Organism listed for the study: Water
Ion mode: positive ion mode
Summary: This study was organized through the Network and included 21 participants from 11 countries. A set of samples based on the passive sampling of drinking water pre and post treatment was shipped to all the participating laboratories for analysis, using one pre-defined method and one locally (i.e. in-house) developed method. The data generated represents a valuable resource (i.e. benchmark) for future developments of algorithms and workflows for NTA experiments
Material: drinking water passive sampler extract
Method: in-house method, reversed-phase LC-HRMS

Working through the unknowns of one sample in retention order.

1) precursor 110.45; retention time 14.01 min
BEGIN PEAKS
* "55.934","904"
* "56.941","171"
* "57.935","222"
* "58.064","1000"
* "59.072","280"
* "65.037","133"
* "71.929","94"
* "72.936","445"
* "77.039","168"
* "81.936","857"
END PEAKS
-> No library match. No confident formula.

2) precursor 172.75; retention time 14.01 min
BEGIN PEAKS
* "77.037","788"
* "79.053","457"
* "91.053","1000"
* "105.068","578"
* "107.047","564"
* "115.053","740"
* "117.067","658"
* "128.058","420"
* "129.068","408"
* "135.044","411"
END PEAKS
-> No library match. No confident formula.

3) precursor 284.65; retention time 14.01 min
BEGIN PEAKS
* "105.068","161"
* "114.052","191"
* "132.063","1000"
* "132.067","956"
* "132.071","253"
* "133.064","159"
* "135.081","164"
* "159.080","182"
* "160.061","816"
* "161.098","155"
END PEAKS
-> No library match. No confident formula.

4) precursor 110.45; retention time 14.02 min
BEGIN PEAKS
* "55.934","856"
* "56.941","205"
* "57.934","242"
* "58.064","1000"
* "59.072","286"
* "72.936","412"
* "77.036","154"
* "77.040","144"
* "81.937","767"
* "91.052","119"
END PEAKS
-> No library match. No confident formula.

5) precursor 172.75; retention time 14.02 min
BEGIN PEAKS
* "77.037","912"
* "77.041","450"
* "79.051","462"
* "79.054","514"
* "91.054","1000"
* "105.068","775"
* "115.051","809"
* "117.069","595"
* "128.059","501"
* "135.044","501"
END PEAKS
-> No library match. No confident formula.

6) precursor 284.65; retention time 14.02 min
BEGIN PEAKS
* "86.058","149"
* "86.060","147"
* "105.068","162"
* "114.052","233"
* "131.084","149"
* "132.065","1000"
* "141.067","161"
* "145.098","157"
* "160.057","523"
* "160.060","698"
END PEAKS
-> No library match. No confident formula.

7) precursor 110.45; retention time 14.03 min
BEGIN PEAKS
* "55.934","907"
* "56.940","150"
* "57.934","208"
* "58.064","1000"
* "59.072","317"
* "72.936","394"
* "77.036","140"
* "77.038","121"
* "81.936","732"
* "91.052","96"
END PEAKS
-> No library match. No confident formula.

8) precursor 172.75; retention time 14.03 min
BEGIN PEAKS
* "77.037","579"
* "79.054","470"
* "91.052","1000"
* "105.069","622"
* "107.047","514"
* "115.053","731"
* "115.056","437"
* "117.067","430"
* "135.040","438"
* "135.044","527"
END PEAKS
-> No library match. No confident formula.

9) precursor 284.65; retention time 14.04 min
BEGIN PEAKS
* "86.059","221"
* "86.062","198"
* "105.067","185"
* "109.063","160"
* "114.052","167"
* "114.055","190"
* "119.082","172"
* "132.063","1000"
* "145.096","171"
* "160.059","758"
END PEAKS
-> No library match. No confident formula.

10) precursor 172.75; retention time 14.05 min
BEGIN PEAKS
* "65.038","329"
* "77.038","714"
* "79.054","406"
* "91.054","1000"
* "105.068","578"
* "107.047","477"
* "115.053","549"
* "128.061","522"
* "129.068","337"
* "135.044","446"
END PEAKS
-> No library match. No confident formula.

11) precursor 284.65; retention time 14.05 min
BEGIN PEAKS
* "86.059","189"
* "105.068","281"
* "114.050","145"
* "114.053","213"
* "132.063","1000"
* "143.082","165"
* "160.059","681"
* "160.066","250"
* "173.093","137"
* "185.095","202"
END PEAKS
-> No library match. No confident formula.

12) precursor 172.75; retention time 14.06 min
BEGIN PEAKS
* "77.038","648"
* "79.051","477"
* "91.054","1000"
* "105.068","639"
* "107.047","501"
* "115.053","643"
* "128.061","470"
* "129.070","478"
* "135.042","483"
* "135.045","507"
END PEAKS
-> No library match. No confident formula.

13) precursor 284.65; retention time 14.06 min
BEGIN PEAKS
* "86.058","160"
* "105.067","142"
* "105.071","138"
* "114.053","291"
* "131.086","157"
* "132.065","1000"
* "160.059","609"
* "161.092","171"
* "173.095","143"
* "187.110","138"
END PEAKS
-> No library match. No confident formula.

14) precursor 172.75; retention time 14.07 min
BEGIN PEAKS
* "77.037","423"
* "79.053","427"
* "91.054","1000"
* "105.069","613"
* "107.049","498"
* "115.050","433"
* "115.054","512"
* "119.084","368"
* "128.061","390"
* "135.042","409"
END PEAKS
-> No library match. No confident formula.

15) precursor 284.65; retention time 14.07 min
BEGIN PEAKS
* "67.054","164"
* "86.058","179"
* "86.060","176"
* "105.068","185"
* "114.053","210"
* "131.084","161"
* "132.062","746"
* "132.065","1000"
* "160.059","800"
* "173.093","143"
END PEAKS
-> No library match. No confident formula. Low-mass fragments fit 67.054 C5H7+.

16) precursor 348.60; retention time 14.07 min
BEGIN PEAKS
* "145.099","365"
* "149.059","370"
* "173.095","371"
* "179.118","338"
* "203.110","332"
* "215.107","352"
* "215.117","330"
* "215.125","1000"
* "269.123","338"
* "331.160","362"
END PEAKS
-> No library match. No confident formula.

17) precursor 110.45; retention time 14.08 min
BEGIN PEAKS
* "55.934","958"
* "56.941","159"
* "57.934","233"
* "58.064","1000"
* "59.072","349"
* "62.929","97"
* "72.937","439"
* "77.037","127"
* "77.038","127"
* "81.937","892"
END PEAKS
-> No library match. No confident formula.

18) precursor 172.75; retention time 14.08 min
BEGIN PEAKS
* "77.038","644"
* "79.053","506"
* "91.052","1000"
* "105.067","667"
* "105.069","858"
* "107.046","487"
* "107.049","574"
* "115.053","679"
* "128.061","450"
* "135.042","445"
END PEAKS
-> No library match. No confident formula.

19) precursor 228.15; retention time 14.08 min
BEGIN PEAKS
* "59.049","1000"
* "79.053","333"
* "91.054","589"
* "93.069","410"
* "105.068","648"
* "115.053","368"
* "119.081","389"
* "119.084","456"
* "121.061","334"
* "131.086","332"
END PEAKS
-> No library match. No confident formula. Low-mass fragments fit 131.086 C10H11+.

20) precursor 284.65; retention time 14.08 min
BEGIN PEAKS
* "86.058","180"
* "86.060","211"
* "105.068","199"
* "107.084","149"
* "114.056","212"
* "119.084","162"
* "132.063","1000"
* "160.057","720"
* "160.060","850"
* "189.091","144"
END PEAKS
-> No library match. No confident formula.

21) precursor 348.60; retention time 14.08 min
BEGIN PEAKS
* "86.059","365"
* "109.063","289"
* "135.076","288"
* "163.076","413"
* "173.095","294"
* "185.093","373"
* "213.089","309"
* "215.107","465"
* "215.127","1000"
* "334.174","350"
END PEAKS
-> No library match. No confident formula.

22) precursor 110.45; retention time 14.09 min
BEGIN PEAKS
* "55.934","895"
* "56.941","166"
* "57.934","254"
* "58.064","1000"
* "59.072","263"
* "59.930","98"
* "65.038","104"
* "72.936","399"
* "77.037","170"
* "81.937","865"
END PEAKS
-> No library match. No confident formula.

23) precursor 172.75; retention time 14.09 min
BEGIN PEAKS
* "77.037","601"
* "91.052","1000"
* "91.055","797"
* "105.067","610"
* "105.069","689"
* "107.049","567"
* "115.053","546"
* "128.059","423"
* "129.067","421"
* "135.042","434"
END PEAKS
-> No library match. No confident formula.

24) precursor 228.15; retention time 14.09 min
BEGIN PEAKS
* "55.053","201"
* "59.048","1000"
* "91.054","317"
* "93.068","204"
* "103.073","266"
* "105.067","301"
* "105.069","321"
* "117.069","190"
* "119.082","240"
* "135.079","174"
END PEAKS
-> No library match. No confident formula.

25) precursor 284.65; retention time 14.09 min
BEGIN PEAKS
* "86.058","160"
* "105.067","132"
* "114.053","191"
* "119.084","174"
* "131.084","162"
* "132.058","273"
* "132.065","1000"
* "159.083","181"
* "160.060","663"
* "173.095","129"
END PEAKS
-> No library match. No confident formula.

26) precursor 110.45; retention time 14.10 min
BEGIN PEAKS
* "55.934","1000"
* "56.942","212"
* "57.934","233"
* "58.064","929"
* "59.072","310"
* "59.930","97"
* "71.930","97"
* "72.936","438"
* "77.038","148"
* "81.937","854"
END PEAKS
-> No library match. No confident formula.

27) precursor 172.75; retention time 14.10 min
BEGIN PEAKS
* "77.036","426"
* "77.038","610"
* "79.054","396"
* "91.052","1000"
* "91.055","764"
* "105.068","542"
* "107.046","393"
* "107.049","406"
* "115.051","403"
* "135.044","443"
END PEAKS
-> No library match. No confident formula.

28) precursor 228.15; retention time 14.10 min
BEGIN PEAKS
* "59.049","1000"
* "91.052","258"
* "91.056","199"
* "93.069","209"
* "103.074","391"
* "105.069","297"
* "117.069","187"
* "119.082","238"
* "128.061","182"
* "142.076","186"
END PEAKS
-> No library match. No confident formula.

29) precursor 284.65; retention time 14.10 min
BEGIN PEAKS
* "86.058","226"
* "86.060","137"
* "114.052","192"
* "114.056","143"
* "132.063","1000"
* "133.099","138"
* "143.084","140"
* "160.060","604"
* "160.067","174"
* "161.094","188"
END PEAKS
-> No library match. No confident formula.

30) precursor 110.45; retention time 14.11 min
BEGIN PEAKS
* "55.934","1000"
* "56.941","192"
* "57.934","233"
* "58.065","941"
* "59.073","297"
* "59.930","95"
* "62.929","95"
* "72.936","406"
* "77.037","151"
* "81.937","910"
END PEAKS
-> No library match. No confident formula.

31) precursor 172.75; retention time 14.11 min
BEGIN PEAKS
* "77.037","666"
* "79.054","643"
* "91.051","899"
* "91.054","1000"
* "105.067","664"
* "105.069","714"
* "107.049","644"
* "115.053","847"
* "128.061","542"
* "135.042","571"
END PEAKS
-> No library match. No confident formula.

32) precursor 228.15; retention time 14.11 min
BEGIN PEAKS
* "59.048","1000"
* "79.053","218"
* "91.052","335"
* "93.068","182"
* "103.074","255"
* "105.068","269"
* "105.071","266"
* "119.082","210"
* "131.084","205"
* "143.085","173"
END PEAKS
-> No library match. No confident formula. Low-mass fragments fit 143.085 C11H11+.

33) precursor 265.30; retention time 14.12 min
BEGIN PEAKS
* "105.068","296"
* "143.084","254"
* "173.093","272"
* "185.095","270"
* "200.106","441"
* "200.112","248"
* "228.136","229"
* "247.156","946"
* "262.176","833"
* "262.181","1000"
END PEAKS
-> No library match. No confident formula.

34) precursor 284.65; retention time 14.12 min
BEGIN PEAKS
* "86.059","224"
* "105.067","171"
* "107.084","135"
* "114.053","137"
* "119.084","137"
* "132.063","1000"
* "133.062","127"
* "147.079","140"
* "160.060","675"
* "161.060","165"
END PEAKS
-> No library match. No confident formula.
